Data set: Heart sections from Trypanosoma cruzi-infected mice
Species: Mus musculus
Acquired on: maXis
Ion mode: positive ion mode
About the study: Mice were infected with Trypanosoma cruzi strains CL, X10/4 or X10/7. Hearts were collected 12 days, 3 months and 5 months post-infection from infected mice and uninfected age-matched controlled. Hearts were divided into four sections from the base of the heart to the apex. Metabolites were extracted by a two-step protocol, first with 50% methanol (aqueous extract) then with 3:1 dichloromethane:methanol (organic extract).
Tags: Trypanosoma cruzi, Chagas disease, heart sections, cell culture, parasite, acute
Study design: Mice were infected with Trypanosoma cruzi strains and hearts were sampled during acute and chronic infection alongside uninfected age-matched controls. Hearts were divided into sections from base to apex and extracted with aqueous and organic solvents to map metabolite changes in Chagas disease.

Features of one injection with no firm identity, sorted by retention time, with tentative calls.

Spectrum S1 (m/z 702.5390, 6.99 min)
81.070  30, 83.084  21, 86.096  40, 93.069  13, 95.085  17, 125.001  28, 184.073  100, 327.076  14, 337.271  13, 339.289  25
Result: Probably PE O-34:2, C39H76NO7P, as [M+H]+.
Peaks:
- m/z 81.070 C6H9+
- m/z 83.084 C6H11+
- m/z 86.096 C5H12N+
- m/z 93.069 C7H9+
- m/z 95.085 C7H11+
- m/z 337.271 C21H37O3+
- m/z 339.289 C21H39O3+

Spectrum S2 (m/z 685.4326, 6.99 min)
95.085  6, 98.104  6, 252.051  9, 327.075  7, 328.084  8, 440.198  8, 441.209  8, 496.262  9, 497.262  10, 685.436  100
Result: Best ion formula, uncertain: C42H63NaO4P+. This ion alone may not settle the call.

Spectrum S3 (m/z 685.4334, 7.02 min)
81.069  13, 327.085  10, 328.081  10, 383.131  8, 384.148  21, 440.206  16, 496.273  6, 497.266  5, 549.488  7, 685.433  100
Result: Likely formula C42H63O4P ([M+Na]+, ion C42H63NaO4P+). This ion alone may not settle the call.

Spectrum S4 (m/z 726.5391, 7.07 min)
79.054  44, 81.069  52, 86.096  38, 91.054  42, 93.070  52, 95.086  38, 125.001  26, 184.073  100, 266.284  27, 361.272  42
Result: Tentatively the lipid PE O-36:4 (C41H76NO7P, [M+H]+). This scan alone may not settle the call.
Peaks:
- m/z 79.054 C6H7+
- m/z 81.069 C6H9+
- m/z 86.096 C5H12N+
- m/z 91.054 C7H7+
- m/z 93.070 C7H9+
- m/z 95.086 C7H11+
- m/z 266.284 C18H36N+
- m/z 361.272 C23H37O3+

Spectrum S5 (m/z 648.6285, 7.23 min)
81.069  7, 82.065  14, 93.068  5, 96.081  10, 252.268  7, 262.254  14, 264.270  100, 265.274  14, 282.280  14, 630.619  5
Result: Tentatively the lipid Cer 42:2;O2 (C42H81NO3, [M+H]+).
Peaks:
- m/z 81.069 C6H9+
- m/z 82.065 C5H8N+
- m/z 96.081 C6H10N+
- m/z 252.268 C17H34N+
- m/z 262.254 C18H32N+
- m/z 264.270 C18H34N+
- m/z 282.280 C18H36NO+
- m/z 630.619 C42H80NO2+

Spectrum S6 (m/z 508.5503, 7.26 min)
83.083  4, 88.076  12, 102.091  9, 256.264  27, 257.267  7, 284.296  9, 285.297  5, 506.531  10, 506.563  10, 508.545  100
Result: Likely formula C34H69NO ([M+H]+, ion C34H70NO+).
Peaks:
- m/z 88.076 C4H10NO+
- m/z 102.091 C5H12NO+
- m/z 256.264 C16H34NO+
- m/z 284.296 C18H38NO+
- m/z 508.545 C34H70NO+ precursor
Candidates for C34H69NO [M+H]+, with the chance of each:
- 0.39 N-octadecylhexadecanamide, CCCCCCCCCCCCCCCCCCNC(=O)CCCCCCCCCCCCCCC
- 0.07 N-hexadecyloctadecanamide, CCCCCCCCCCCCCCCCCC(=O)NCCCCCCCCCCCCCCCC
- 0.54 other

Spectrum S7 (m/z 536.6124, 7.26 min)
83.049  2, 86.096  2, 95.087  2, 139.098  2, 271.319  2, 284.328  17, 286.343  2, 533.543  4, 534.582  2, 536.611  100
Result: Best ion formula, uncertain: C37H78N+. This scan alone may not settle the call.
Peaks:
- m/z 86.096 C5H12N+
- m/z 284.328 C19H42N+
- m/z 536.611 C37H78N+ precursor
Candidates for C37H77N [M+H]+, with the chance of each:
- 0.14 N-methyl-N-octadecyloctadecan-1-amine, CCCCCCCCCCCCCCCCCCN(C)CCCCCCCCCCCCCCCCCC
- 0.86 other

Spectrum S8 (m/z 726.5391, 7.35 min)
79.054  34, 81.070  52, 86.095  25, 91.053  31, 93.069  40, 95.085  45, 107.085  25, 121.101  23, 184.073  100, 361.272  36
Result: Best ion formula, uncertain: C41H77NO7P+. This scan alone may not settle the call.
Peaks:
- m/z 79.054 C6H7+
- m/z 81.070 C6H9+
- m/z 86.095 C5H12N+
- m/z 91.053 C7H7+
- m/z 93.069 C7H9+
- m/z 95.085 C7H11+
- m/z 107.085 C8H11+
- m/z 121.101 C9H13+
- m/z 361.272 C23H37O3+
